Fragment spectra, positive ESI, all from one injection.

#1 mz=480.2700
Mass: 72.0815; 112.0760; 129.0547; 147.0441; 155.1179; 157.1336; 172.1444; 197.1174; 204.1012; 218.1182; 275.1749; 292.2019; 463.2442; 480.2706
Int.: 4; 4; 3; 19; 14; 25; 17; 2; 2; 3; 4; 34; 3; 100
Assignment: Tentative formulas, best first: C24H38N3O7+, score 0.85. If C24H38N3O7+: main product ions: 463.2442 C24H35N2O7+, 292.2019 C16H26N3O2+, 275.1749 C16H23N2O2+, 218.1182 C13H16NO2+, 197.1174 C11H17O3+, 172.1444 C8H18N3O+, 157.1336 C8H17N2O+, 155.1179 C8H15N2O+, 147.0441 C9H7O2+, 129.0547 C6H9O3+, 112.0760 C6H10NO+, 72.0815 C4H10N+. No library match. Retention 3.8 min.

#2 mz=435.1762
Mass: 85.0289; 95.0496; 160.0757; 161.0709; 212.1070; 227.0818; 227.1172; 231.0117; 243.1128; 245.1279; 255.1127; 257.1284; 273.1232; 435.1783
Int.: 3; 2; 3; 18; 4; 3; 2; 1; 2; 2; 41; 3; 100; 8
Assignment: Tentative composition C21H27N2O8+. Retention 3.8 min.
Fragment ions: 435.1783: precursor | 273.1232: C15H17N2O3+ | 255.1127: C15H15N2O2+ | 212.1070: C14H14NO+ | 161.0709: C9H9N2O+

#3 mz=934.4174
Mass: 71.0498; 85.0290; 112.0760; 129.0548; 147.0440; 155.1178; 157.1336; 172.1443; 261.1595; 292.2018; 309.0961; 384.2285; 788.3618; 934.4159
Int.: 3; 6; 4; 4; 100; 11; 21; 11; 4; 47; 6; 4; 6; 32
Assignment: Tentative composition C45H64N3O18+. Retention 3.8 min.
Fragment ions: 934.4159: precursor | 788.3618: C39H54N3O14+ | 292.2018: C16H26N3O2+ | 261.1595: C15H21N2O2+ | 172.1443: C8H18N3O+ | 157.1336: C8H17N2O+ | 155.1178: C8H15N2O+ | 147.0440: C9H7O2+ | 112.0760: C6H10NO+ | 85.0290: C4H5O2+

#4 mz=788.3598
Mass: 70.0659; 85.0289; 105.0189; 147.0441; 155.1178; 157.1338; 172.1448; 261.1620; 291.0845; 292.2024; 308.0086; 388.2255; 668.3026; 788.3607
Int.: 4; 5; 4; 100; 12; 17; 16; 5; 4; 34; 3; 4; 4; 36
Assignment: Fragments with one fitting formula: 172.1448 C8H18N3O+, 157.1338 C8H17N2O+, 155.1178 C8H15N2O+. No formula scored well. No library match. Retention 3.9 min.

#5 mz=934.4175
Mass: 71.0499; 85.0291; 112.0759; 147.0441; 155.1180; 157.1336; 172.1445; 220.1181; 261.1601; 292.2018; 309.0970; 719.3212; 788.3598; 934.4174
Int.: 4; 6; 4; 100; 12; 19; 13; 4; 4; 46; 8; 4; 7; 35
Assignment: Tentative composition C45H64N3O18+. Retention 3.9 min.
Fragment ions: 934.4174: precursor | 788.3598: C39H54N3O14+ | 309.0970: C15H17O7+ | 292.2018: C16H26N3O2+ | 172.1445: C8H18N3O+ | 157.1336: C8H17N2O+ | 155.1180: C8H15N2O+ | 147.0441: C9H7O2+ | 112.0759: C6H10NO+ | 85.0291: C4H5O2+

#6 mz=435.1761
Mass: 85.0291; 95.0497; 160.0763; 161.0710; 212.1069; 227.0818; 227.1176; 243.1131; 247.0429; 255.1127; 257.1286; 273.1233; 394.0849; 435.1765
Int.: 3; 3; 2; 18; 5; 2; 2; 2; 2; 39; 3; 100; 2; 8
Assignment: Tentative composition C21H27N2O8+. Retention 3.9 min.
Fragment ions: 435.1765: precursor | 273.1233: C15H17N2O3+ | 255.1127: C15H15N2O2+ | 212.1069: C14H14NO+ | 161.0710: C9H9N2O+

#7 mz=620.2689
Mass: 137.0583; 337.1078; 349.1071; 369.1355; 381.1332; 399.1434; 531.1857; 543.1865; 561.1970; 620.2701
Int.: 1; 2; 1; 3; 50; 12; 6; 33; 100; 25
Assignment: Losses from the precursor: C3H9N to 561.1970. Tentative formulas, best first: C31H42NO12+, score 0.09. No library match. Retention 3.9 min.

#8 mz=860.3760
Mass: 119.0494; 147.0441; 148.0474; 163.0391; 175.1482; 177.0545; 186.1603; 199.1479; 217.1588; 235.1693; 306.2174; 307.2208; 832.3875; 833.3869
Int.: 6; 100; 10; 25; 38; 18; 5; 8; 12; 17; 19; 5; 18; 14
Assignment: Tentative composition C36H62NO22+. This scan alone may not settle the call. Retention 3.9 min.
Fragment ions: 235.1693: C15H23O2+ | 217.1588: C15H21O+ | 199.1479: C15H19+ | 177.0545: C10H9O3+ | 175.1482: C13H19+ | 163.0391: C9H7O3+ | 147.0441: C9H7O2+ | 119.0494: C8H7O+

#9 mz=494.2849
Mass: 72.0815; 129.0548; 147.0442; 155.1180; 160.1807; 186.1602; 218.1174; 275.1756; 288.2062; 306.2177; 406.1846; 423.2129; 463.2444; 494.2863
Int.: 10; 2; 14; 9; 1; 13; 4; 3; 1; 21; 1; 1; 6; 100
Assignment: Losses from the precursor: CH5N to 463.2444. Fragments with one fitting formula: 155.1180 C8H15N2O+, 129.0548 C6H9O3+. Tentative formulas, best first: C25H40N3O7+, score 0.12. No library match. Retention 3.9 min.

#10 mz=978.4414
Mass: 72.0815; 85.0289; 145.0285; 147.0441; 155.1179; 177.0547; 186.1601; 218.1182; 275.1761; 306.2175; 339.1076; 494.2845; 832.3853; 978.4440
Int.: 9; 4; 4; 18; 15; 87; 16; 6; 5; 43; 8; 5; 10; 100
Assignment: Tentative composition C47H68N3O19+. Retention 3.9 min.
Fragment ions: 978.4440: precursor | 494.2845: C37H36N+ | 339.1076: C16H19O8+ | 306.2175: C17H28N3O2+ | 275.1761: C16H23N2O2+ | 218.1182: C13H16NO2+ | 186.1601: C9H20N3O+ | 177.0547: C10H9O3+ | 155.1179: C8H15N2O+ | 147.0441: C9H7O2+ | 145.0285: C9H5O2+ | 85.0289: C4H5O2+ | 72.0815: C4H10N+

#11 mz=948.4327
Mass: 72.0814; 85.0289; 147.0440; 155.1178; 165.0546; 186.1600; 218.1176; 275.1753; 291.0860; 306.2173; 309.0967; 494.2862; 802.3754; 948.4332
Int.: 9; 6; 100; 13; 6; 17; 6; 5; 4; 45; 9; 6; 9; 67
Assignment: Fragments with one fitting formula: 155.1178 C8H15N2O+, 85.0289 C4H5O2+. No formula scored well. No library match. Retention 3.9 min.

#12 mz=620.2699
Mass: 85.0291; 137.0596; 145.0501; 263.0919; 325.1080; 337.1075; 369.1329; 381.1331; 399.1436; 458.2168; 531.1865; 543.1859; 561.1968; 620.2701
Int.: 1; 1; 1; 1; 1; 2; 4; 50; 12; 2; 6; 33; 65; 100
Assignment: Losses from the precursor: C3H9N to 561.1968. Tentative formulas, best first: C31H42NO12+, score 0.78. If C31H42NO12+: fragment formulas: 561.1968 C28H33O12+, 543.1859 C28H31O11+, 531.1865 C27H31O11+, 399.1436 C22H23O7+, 381.1331 C22H21O6+, 369.1329 C21H21O6+. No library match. Retention 3.9 min.

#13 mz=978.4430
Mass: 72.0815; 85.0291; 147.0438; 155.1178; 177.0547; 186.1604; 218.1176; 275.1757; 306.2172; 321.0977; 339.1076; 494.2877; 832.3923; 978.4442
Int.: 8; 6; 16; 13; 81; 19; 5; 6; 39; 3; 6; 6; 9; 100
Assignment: Tentative composition C47H68N3O19+. Retention 3.9 min.
Fragment ions: 978.4442: precursor | 832.3923: C46H58NO13+ | 494.2877: C25H40N3O7+ | 339.1076: C16H19O8+ | 321.0977: C16H17O7+ | 306.2172: C17H28N3O2+ | 275.1757: C16H23N2O2+ | 218.1176: C13H16NO2+ | 186.1604: C9H20N3O+ | 177.0547: C10H9O3+ | 155.1178: C8H15N2O+ | 147.0438: C9H7O2+ | 85.0291: C4H5O2+ | 72.0815: C4H10N+

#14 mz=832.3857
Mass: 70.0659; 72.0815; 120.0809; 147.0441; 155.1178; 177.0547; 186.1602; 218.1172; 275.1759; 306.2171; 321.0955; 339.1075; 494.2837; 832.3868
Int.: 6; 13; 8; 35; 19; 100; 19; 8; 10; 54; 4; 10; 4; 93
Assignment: Fragments with one fitting formula: 155.1178 C8H15N2O+, 120.0809 C8H10N+. No formula scored well. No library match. Retention 3.9 min.

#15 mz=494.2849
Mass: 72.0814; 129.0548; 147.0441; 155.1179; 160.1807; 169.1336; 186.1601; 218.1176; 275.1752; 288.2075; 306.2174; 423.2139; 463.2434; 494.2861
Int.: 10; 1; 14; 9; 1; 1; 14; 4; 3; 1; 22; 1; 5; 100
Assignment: Losses from the precursor: CH5N to 463.2434. Fragments with one fitting formula: 155.1179 C8H15N2O+, 129.0548 C6H9O3+. Tentative formulas, best first: C25H40N3O7+, score 0.10. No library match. Retention 3.9 min.

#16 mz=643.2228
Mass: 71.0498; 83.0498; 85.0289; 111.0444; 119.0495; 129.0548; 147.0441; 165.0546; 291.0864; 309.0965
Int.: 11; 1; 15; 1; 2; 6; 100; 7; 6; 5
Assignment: Tentative composition C29H39O16+. Another ion of the same compound would help confirm this. Retention 3.9 min.
Fragment ions: 309.0965: C15H17O7+ | 291.0864: C15H15O6+ | 165.0546: C9H9O3+ | 147.0441: C9H7O2+ | 129.0548: C6H9O3+ | 85.0289: C4H5O2+ | 71.0498: C4H7O+

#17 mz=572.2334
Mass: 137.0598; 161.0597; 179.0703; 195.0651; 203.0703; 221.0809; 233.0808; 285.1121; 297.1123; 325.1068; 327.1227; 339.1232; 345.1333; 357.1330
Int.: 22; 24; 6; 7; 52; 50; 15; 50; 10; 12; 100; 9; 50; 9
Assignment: C26H38NO13+; most likely C26H34O13 as [M+NH4]+. No structure assigned. Retention 3.9 min.
Fragment ions: 345.1333: C19H21O6+ | 297.1123: C18H17O4+ | 285.1121: C17H17O4+ | 233.0808: C13H13O4+ | 221.0809: C12H13O4+ | 203.0703: C12H11O3+ | 195.0651: C10H11O4+ | 179.0703: C10H11O3+ | 161.0597: C10H9O2+ | 137.0598: C8H9O2+

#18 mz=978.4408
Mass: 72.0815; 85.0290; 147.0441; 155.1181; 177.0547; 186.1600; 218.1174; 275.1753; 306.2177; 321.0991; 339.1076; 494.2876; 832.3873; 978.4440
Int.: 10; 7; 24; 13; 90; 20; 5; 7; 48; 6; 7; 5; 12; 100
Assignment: Tentative composition C47H68N3O19+. Retention 3.9 min.
Fragment ions: 978.4440: precursor | 832.3873: C41H58N3O15+ | 494.2876: C25H40N3O7+ | 339.1076: C16H19O8+ | 306.2177: C17H28N3O2+ | 275.1753: C16H23N2O2+ | 218.1174: C13H16NO2+ | 186.1600: C9H20N3O+ | 177.0547: C10H9O3+ | 155.1181: C8H15N2O+ | 147.0441: C9H7O2+ | 85.0290: C4H5O2+ | 72.0815: C4H10N+

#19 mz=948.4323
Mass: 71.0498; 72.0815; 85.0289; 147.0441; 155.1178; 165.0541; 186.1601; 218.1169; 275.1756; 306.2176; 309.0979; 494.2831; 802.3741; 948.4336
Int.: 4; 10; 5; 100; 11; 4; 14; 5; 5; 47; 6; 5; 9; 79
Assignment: Fragments with one fitting formula: 155.1178 C8H15N2O+, 85.0289 C4H5O2+. No formula scored well. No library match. Retention 3.9 min.

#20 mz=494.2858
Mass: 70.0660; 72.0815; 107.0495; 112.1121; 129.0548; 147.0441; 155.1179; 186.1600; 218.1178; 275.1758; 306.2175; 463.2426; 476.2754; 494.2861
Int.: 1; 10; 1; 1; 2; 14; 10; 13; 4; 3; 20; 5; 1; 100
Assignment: Tentative formulas, best first: C25H40N3O7+, score 0.54. Top candidate: [M+H]+ of C25H39N3O7. If C25H40N3O7+: fragments: 476.2754 C25H38N3O6+, 306.2175 C17H28N3O2+, 275.1758 C16H23N2O2+, 218.1178 C13H16NO2+, 186.1600 C9H20N3O+, 155.1179 C8H15N2O+, 147.0441 C9H7O2+, 129.0548 C6H9O3+, 112.1121 C7H14N+, 107.0495 C7H7O+, 72.0815 C4H10N+, 70.0660 C4H8N+. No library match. Retention 3.9 min.

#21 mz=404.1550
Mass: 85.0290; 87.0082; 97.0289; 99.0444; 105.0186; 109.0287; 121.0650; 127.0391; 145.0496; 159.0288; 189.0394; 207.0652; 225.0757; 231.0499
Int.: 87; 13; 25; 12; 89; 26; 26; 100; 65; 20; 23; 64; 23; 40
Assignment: Tentatively O=C(O)CC(=O)OCC1OC(OCCc2ccc(O)cc2)C(O)C(O)C1O or a related isomer (C17H22O10, [M+NH4]+). Retention 3.9 min.
Candidates for C17H22O10 [M+NH4]+, with the chance of each: O=C(O)CC(=O)OCC1OC(OCCc2ccc(O)cc2)C(O)C(O)C1O: 23% | O=C(O)CC(=O)OCC1OC(Oc2ccc(CCO)cc2)C(O)C(O)C1O (in silico): 4% | none of these: 73%
Fragment ions: 231.0499: C9H11O7+ | 225.0757: C11H13O5+ | 207.0652: C11H11O4+ | 189.0394: C7H9O6+ | 159.0288: C6H7O5+ | 145.0496: C6H9O4+ | 127.0391: C6H7O3+ | 121.0650: C8H9O+ | 109.0287: C6H5O2+ | 105.0186: C3H5O4+ | 99.0444: C5H7O2+ | 97.0289: C5H5O2+ | 87.0082: C3H3O3+ | 85.0290: C4H5O2+

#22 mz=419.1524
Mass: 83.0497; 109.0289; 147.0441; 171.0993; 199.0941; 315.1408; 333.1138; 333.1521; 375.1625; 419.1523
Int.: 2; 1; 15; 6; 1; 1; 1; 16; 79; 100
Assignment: C16H28NaO11+; most likely C16H28O11 as [M+Na]+. No structure assigned. Retention 3.9 min.
Fragment ions: 419.1523: precursor | 375.1625: C15H28NaO9+ (CO2 lost) | 333.1521: C13H26NaO8+ (C3H2O3 lost) | 171.0993: C7H16NaO3+ | 147.0441: C9H7O2+

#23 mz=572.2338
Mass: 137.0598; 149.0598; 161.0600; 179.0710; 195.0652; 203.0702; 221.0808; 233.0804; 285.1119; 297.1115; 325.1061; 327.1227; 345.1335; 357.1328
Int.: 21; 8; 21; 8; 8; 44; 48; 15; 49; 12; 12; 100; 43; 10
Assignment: C26H38NO13+; most likely C26H34O13 as [M+NH4]+. No structure assigned. Retention 4.0 min.
Fragment ions: 345.1335: C19H21O6+ | 285.1119: C17H17O4+ | 233.0804: C13H13O4+ | 221.0808: C12H13O4+ | 203.0702: C12H11O3+ | 195.0652: C10H11O4+ | 179.0710: C10H11O3+ | 161.0600: C10H9O2+ | 149.0598: C9H9O2+ | 137.0598: C8H9O2+

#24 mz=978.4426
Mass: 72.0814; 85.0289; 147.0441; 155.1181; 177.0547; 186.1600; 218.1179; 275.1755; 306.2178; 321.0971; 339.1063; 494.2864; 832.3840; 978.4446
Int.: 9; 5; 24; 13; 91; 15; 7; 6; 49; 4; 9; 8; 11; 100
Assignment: Tentative composition C47H68N3O19+. Retention 4.0 min.
Fragment ions: 978.4446: precursor | 832.3840: C38H60N2O18+• | 339.1063: C14H17N3O7+• | 321.0971: C16H17O7+ | 306.2178: C17H28N3O2+ | 275.1755: C16H23N2O2+ | 218.1179: C13H16NO2+ | 186.1600: C9H20N3O+ | 177.0547: C10H9O3+ | 155.1181: C8H15N2O+ | 147.0441: C9H7O2+ | 85.0289: C4H5O2+ | 72.0814: C4H10N+

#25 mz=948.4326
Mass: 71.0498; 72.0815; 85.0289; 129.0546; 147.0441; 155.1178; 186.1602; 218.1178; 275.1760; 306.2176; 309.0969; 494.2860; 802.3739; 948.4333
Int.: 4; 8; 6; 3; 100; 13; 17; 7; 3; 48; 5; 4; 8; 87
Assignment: Fragments with one fitting formula: 155.1178 C8H15N2O+, 85.0289 C4H5O2+. No formula scored well. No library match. Retention 4.0 min.

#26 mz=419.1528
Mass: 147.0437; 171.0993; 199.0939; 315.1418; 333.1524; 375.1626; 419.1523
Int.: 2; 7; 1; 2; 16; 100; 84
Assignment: C16H28NaO11+; most likely C16H28O11 as [M+Na]+. No structure assigned. Retention 4.0 min.
Fragment ions: 419.1523: precursor | 375.1626: C15H28NaO9+ (CO2 lost) | 333.1524: C13H26NaO8+ (C3H2O3 lost) | 171.0993: C7H16NaO3+

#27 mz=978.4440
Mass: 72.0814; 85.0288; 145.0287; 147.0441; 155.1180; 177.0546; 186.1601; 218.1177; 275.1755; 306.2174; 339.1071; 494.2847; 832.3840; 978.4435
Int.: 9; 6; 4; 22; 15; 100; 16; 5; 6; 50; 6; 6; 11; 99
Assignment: Tentative composition C47H68N3O19+. Retention 4.0 min.
Fragment ions: 978.4435: precursor | 832.3840: C38H60N2O18+• | 494.2847: C37H36N+ | 339.1071: C16H19O8+ | 306.2174: C17H28N3O2+ | 275.1755: C16H23N2O2+ | 218.1177: C13H16NO2+ | 186.1601: C9H20N3O+ | 177.0546: C10H9O3+ | 155.1180: C8H15N2O+ | 147.0441: C9H7O2+ | 85.0288: C4H5O2+ | 72.0814: C4H10N+

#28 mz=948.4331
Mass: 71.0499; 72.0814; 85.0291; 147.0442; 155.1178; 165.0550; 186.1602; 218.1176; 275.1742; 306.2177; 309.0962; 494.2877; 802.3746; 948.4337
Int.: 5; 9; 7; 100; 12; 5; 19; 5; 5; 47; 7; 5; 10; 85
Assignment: Losses from the precursor: C6H10O4 to 802.3746. Fragments with one fitting formula: 155.1178 C8H15N2O+. No formula scored well. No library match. Retention 4.0 min.

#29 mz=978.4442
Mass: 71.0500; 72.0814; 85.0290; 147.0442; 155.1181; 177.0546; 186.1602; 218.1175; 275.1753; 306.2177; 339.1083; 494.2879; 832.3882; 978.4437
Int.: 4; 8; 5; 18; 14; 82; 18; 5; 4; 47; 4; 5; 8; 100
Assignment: Tentative composition C47H68N3O19+. Retention 4.0 min.
Fragment ions: 978.4437: precursor | 832.3882: C41H58N3O15+ | 339.1083: C16H19O8+ | 306.2177: C17H28N3O2+ | 275.1753: C16H23N2O2+ | 218.1175: C13H16NO2+ | 186.1602: C9H20N3O+ | 177.0546: C10H9O3+ | 155.1181: C8H15N2O+ | 147.0442: C9H7O2+ | 85.0290: C4H5O2+ | 72.0814: C4H10N+ | 71.0500: C4H7O+

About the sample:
Species named by the depositors: Viridiplantae
Instrument: Orbitrap Fusion
Sample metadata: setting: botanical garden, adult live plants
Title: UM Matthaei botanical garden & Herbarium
Tags: Plant peptides
